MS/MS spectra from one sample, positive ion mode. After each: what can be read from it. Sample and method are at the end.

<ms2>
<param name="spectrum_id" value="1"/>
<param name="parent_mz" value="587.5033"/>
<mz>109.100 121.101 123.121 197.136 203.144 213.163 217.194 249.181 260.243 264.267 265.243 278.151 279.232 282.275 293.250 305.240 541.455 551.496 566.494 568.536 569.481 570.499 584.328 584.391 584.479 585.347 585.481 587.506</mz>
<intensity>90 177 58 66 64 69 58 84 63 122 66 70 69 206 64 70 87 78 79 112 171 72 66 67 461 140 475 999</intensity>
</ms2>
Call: Tentative composition C38H67O4+. This scan alone may not settle the call. Observed at 761 s.

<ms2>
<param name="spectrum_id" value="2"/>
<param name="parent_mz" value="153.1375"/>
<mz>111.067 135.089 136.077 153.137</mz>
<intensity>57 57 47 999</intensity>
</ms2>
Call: Tentative composition C9H17N2+. Observed at 769 s.

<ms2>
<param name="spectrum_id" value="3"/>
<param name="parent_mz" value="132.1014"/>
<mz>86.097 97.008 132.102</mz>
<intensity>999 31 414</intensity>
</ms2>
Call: [M+H]+ of C6H13NO2; probably Leucine, CC(C)CC(N)C(=O)O or a near isomer. Class: Carboxylic acids and derivatives. Observed at 768 s.
Peak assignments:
86.097 = C5H12N+ loss of CH2O2
132.102 = C6H14NO2+ precursor
Ranked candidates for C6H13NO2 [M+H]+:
Leucine, CC(C)CC(N)C(=O)O: 71%
Isoleucine, CCC(C)C(N)C(=O)O: 5%
other: 24%

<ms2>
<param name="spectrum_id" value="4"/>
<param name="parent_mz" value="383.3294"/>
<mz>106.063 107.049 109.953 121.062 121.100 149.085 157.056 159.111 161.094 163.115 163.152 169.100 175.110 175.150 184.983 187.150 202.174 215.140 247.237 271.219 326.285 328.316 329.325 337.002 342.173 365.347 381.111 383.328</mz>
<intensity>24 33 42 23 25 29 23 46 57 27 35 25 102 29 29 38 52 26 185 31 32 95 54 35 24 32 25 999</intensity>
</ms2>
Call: Tentative composition C27H43O+. This scan alone may not settle the call. Observed at 768 s.

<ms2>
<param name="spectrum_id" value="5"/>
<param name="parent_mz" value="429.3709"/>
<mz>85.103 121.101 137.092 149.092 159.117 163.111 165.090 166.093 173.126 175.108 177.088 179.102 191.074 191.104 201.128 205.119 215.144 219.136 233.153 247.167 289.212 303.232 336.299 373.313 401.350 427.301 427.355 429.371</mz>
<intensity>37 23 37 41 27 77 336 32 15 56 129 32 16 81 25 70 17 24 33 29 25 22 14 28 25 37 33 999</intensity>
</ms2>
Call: Ion formula C29H49O2+; adduct and structure open. This scan alone may not settle the call. Observed at 767 s.
Peak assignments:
121.101 = C9H13+
159.117 = C12H15+
163.111 = C11H15O+
165.090 = C10H13O2+
191.104 = C12H15O2+
219.136 = C14H19O2+
233.153 = C15H21O2+
247.167 = C16H23O2+
303.232 = C20H31O2+
429.371 = C29H49O2+ precursor

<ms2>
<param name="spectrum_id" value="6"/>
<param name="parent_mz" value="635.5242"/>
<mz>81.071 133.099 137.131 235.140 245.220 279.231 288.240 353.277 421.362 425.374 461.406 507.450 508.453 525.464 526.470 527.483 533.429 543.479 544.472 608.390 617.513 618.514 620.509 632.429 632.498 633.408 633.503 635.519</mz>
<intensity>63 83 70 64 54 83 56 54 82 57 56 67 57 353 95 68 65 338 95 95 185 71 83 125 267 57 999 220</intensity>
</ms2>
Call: Tentative composition C39H71O6+. Observed at 769 s.

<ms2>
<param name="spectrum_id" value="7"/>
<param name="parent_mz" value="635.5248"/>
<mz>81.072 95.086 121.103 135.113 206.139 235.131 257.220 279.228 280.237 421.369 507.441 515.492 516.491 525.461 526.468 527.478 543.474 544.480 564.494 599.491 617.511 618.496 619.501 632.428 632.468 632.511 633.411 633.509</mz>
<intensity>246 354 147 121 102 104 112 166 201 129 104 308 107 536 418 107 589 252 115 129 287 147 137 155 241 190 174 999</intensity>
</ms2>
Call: Tentative composition C39H71O6+. Observed at 764 s.

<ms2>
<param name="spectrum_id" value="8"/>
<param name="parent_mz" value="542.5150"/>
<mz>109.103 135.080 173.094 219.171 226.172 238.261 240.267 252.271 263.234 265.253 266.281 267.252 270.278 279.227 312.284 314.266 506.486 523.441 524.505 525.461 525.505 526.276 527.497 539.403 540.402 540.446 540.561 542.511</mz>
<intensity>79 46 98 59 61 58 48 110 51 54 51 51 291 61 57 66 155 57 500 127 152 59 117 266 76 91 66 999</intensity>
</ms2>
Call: C33H68NO4+; most likely C33H67NO4 as [M+H]+. No structure assigned. Observed at 764 s.

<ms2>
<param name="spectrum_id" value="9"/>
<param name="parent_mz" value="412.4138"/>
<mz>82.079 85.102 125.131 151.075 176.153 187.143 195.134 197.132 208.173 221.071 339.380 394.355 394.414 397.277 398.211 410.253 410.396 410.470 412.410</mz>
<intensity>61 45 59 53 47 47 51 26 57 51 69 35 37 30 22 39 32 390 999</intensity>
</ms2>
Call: Ion formula C26H54NO2+; adduct and structure open. This scan alone may not settle the call. Observed at 768 s.

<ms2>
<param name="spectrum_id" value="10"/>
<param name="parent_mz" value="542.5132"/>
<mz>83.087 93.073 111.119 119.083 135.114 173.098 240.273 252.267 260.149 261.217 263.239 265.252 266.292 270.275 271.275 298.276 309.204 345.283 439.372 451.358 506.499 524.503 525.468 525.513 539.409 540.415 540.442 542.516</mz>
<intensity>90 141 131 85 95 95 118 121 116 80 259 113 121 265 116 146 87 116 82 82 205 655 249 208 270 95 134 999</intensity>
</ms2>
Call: Ion formula C33H68NO4+; adduct and structure open. Observed at 765 s.

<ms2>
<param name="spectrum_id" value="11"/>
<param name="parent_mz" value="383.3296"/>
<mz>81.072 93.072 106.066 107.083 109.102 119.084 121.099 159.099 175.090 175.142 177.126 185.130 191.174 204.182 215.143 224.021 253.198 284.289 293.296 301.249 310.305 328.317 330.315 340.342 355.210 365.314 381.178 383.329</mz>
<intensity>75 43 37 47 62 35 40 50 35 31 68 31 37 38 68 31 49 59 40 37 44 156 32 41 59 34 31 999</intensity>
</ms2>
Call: Tentative composition C27H43O+. Observed at 769 s.

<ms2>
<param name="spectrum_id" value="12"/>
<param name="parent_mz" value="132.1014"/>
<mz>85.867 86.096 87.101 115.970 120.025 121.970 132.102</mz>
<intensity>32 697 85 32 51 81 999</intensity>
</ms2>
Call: [M+H]+ of C6H13NO2; a weak lead is Leucine, CC(C)CC(N)C(=O)O or something close to it. This scan alone may not settle the call. Observed at 767 s.
Peak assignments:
86.096 = C5H12N+ loss of CH2O2
132.102 = C6H14NO2+ precursor
Ranked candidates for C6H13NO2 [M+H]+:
Leucine, CC(C)CC(N)C(=O)O: 67%
Isoleucine, CCC(C)C(N)C(=O)O: 4%
other: 29%

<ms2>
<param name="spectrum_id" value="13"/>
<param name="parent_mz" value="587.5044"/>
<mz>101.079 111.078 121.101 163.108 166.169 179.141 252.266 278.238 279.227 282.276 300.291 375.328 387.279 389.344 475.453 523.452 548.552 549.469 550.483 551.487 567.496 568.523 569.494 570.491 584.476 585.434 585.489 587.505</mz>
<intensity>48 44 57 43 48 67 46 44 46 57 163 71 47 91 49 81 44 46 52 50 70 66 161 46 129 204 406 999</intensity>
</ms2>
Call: Tentative composition C38H67O4+. This scan alone may not settle the call. Observed at 763 s.

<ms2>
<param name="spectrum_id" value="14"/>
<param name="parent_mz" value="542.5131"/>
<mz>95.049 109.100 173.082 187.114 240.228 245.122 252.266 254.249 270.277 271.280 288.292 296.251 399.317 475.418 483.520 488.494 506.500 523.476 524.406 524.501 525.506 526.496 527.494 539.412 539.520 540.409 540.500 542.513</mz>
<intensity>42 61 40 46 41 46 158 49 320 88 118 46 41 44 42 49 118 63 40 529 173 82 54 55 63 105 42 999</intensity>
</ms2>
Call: C33H68NO4+; most likely C33H67NO4 as [M+H]+. No structure assigned. Class: Sphingolipids. Observed at 769 s.
Peak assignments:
95.049 = C6H7O+
109.100 = C8H13+
252.266 = C17H34N+
254.249 = C16H32NO+
270.277 = C17H36NO+
524.501 = C33H66NO3+ loss of H2O
542.513 = C33H68NO4+ precursor

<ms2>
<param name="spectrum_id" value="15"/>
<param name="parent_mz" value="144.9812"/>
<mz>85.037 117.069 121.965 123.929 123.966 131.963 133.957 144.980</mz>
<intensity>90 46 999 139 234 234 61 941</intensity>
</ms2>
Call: Reads as inorganic or metal-containing ion. Observed at 768 s.

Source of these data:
Sample origin: Mus musculus
Mass spectrometer: maXis
Study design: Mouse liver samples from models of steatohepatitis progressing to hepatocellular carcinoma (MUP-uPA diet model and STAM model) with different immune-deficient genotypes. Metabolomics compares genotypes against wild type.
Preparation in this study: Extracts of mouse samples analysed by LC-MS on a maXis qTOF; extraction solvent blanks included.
Model: STAM
Genotype: IgHEL transgenic
Project: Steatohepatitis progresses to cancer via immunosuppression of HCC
Keywords: HCC, NAFLD, NASH
